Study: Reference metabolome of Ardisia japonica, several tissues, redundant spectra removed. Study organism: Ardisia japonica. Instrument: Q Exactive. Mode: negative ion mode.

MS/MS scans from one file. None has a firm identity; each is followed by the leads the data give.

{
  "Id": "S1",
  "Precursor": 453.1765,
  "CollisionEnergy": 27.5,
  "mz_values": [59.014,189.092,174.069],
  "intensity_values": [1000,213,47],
  "annotation": ["C2H3O2-","C12H13O2-",""]
}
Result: C22H29O10-; most likely C22H30O10 as [M-H]-. No structure assigned. Estimated probability 0.71.

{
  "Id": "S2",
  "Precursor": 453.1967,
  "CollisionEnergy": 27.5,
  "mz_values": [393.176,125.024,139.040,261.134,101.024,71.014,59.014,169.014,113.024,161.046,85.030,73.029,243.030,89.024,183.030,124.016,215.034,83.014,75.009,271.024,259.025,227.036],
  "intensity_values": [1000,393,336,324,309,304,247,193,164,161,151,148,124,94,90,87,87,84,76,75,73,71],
  "annotation": ["C17H29O10- loss of C2H4O2","C6H5O3-","C7H7O3-","C12H21O6-","C4H5O3-","C3H3O2-","C2H3O2-","C7H5O5-","C5H5O3-","C6H9O5-","C4H5O2-","C3H5O2-","C13H7O5-","C3H5O3-","C8H7O5-","","C12H7O4-","C4H3O2-","C2H3O3-","","","C13H7O4-"]
}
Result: C19H33O12-; most likely C17H30O10 as [M+CH3COO]-. No structure assigned. Estimated probability 0.81.

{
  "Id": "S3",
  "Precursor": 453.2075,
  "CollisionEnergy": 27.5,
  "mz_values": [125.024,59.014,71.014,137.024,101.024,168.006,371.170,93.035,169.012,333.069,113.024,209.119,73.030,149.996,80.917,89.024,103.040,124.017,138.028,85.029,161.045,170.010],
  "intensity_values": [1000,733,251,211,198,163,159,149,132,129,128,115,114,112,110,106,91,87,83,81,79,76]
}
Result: By mass alone: 161.045 C6H9O5-, 125.024 C6H5O3-, 113.024 C5H5O3-, 103.040 C4H7O3-, 101.024 C4H5O3-, 93.035 C6H5O-, 89.024 C3H5O3-, 85.029 C4H5O2-, 73.030 C3H5O2-, 71.014 C3H3O2-, 59.014 C2H3O2-.

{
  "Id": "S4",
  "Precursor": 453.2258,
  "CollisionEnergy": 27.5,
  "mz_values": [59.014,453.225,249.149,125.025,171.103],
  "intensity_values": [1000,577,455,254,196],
  "annotation": ["C2H3O2-","precursor","C13H19N3O2-•","C6H5O3-","C9H15O3-"]
}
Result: Ion formula probably C23H29N6O4-. Estimated probability 0.68.

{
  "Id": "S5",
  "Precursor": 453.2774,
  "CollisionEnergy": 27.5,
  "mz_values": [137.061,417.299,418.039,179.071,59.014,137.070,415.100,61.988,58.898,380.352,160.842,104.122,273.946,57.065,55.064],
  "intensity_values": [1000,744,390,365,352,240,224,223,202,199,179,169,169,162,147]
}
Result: Ion formula probably C26H42ClO4-.

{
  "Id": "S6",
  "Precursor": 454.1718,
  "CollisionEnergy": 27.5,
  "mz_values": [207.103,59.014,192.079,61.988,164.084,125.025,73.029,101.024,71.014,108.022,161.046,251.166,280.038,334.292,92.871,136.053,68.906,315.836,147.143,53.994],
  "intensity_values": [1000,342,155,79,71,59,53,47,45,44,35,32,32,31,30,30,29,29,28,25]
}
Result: Ranked ion formulas (unconfirmed): C21H28NO10- (score 0.90, explains 73%). If right, neutral C21H29NO10, [M-H]-. If C21H28NO10-: fragment formulas: 207.103 C12H15O3-, 125.025 C6H5O3-, 101.024 C4H5O3-, 73.029 C3H5O2-, 71.014 C3H3O2-, 59.014 C2H3O2-.

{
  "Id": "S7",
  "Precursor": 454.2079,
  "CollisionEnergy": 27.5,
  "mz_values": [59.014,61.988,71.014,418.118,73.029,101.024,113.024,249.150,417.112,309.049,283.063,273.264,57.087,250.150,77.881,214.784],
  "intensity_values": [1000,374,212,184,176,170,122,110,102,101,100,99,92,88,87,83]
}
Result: Ranked ion formulas (unconfirmed): C22H32NO9- (score 0.69, explains 60%). If C22H32NO9-: fragments: 249.150 C15H21O3-, 113.024 C5H5O3-, 101.024 C4H5O3-, 73.029 C3H5O2-, 71.014 C3H3O2-, 59.014 C2H3O2-.

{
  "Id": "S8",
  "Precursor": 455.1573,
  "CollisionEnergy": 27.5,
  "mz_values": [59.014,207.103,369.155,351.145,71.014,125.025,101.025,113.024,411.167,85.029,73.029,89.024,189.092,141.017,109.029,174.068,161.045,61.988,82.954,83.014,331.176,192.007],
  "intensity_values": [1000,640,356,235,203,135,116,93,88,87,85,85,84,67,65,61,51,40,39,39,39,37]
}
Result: Ranked ion formulas (unconfirmed): C22H23N4O7- (score 0.64, explains 90%). If right, neutral C22H24N4O7, [M-H]-. If C22H23N4O7-: main product ions: 411.167 C21H23N4O5-, 207.103 C12H15O3-, 189.092 C12H13O2-, 174.068 C9H8N3O-, 161.045 C6H9O5-, 125.025 C6H5O3-, 113.024 C5H5O3-, 109.029 C6H5O2-, 101.025 C4H5O3-, 89.024 C3H5O3-, 85.029 C4H5O2-, 73.029 C3H5O2-, 71.014 C3H3O2-, 59.014 C2H3O2-.

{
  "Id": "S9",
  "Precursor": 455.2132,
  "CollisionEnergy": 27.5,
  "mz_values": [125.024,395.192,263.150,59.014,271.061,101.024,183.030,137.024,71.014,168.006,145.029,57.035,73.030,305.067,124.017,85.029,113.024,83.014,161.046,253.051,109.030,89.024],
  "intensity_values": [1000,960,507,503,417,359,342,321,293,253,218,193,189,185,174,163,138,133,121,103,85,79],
  "annotation": ["C6H5O3-","C17H31O10- loss of C2H4O2","C12H23O6-","C2H3O2-","","C4H5O3-","C8H7O5-","C7H5O3-","C3H3O2-","C7H4O5-•","C9H5O2-","C3H5O-","C3H5O2-","","C6H4O3-•","C4H5O2-","C5H5O3-","C4H3O2-","C6H9O5-","","C6H5O2-","C3H5O3-"]
}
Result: Ion formula probably C19H35O12-. Estimated probability 0.84.

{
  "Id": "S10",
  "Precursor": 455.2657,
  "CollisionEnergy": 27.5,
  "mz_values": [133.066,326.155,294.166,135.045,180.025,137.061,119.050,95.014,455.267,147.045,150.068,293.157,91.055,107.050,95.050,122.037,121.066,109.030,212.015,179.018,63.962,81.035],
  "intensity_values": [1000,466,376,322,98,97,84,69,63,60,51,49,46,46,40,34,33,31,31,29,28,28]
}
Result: By mass alone: 137.061 C8H9O2-, 119.050 C8H7O-, 95.014 C5H3O2-.

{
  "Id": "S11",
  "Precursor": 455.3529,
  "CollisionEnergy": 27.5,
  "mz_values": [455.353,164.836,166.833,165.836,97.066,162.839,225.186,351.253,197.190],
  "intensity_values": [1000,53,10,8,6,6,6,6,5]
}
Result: Ion formula probably C30H47O3-.

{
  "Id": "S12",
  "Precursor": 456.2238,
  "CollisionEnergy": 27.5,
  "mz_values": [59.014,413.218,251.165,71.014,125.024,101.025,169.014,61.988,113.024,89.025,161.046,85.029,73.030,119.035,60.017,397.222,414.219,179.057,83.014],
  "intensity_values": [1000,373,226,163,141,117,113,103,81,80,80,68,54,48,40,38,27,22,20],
  "annotation": ["C2H3O2-","C21H33O8- loss of HNCO","C15H23O3-","C3H3O2-","C6H5O3-","C4H5O3-","C7H5O5-","","C5H5O3-","C3H5O3-","C6H9O5-","C4H5O2-","C3H5O2-","C4H7O4-","","","","",""]
}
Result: Ion formula probably C22H34NO9-. Estimated probability 0.76.

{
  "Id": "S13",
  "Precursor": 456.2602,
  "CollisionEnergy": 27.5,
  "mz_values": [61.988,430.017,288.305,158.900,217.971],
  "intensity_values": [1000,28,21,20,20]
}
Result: Ranked ion formulas (unconfirmed): C23H38NO8- (score 0.64, explains 54%).

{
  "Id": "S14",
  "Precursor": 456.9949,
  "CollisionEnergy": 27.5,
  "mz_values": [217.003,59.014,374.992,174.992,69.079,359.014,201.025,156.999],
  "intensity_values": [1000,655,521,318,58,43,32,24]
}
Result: Likely metal adduct ion. Estimated probability 0.57.

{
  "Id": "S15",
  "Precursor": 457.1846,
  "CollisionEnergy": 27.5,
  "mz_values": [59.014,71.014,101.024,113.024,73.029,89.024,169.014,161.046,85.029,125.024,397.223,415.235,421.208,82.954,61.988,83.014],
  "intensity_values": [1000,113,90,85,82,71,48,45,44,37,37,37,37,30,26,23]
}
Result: By mass alone: 113.024 C5H5O3-, 101.024 C4H5O3-, 89.024 C3H5O3-, 73.029 C3H5O2-, 71.014 C3H3O2-, 59.014 C2H3O2-.

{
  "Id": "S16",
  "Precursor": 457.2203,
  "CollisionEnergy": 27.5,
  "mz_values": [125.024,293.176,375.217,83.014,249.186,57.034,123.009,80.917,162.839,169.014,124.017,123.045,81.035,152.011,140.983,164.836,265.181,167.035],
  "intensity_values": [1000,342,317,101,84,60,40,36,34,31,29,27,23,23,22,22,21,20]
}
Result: By mass alone: 125.024 C6H5O3-, 83.014 C4H3O2-, 57.034 C3H5O-.

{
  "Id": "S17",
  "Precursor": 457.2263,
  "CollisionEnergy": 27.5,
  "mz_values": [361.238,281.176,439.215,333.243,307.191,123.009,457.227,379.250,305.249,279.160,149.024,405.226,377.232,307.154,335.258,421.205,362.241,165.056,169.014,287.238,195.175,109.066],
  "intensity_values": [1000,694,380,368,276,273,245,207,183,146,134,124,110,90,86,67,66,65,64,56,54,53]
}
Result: Ranked ion formulas (unconfirmed): C23H37O7S- (score 0.51, explains 83%). If right, neutral C23H38O7S, [M-H]-. If C23H37O7S-: peaks explained: 439.215 C23H35O6S-, 421.205 C23H33O5S-, 379.250 C22H35O5-, 361.238 C22H33O4-, 335.258 C21H35O3-, 333.243 C21H33O3-, 307.191 C18H27O4-, 305.249 C20H33O2-, 287.238 C20H31O-, 281.176 C16H25O4-, 279.160 C16H23O4-, 195.175 C13H23O-, 169.014 C7H5O5-, 165.056 C9H9O3-, 149.024 C8H5O3-, 109.066 C7H9O-. Precursor loses H2O to 439.215.

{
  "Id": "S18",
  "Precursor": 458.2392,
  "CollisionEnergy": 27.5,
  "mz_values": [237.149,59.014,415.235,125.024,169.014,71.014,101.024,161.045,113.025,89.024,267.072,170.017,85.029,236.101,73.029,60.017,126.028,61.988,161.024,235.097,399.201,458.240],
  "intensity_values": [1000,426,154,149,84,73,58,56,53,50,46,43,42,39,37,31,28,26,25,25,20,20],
  "annotation": ["C14H21O3-","C2H3O2-","C21H35O8- loss of HNCO","C6H5O3-","C7H5O5-","C3H3O2-","C4H5O3-","C6H9O5-","C5H5O3-","C3H5O3-","C9H15O9-","","C4H5O2-","","","","","","","","","precursor"]
}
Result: Ion formula probably C22H36NO9-. Estimated probability 0.81.

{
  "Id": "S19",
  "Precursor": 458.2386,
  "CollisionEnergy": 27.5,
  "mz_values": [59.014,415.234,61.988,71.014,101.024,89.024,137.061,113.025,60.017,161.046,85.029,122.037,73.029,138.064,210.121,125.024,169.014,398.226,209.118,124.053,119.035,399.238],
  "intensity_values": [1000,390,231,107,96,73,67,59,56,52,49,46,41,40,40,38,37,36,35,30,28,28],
  "annotation": ["C2H3O2-","C21H35O8- loss of HNCO","","C3H3O2-","C4H5O3-","C3H5O3-","C8H9O2-","C5H5O3-","","C6H9O5-","C4H5O2-","","C3H5O2-","","","","","","","","",""]
}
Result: Ion formula probably C22H36NO9-. Estimated probability 0.75.

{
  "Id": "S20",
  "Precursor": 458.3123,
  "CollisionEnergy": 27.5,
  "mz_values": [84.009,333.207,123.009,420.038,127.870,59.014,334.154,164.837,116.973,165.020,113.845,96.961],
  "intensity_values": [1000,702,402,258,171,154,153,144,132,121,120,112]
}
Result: By mass alone: 84.009 C3H2NO2-, 59.014 C2H3O2-.

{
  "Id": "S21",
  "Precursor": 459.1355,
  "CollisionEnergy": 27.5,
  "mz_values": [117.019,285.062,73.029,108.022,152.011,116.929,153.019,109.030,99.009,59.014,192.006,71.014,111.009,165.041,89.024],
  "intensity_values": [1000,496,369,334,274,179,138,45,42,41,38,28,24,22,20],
  "annotation": ["C4H5O4-","","C3H5O2-","C6H4O2-•","C7H4O4-•","","C7H5O4-","C6H5O2-","C4H3O3-","C2H3O2-","","","","",""]
}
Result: Ion formula probably C16H27O15-. Estimated probability 0.87.

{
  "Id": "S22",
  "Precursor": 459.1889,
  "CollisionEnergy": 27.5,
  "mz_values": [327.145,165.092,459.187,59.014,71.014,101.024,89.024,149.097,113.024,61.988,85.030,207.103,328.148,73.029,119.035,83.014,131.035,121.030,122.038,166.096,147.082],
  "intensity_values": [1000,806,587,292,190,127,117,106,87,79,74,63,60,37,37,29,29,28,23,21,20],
  "annotation": ["C16H23O7-","C10H13O2-","precursor","C2H3O2-","C3H3O2-","C4H5O3-","C3H5O3-","C10H13O-","C5H5O3-","","C4H5O2-","C12H15O3-","","","","","","","","",""]
}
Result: Tentatively CC(CCc1ccc(O)cc1)OC1OC(COC2OCC(O)(CO)C2O)C(O)C(O)C1O or a related isomer (C21H32O11, [M-H]-). Class: Fatty Acyls. Estimated probability 0.52.
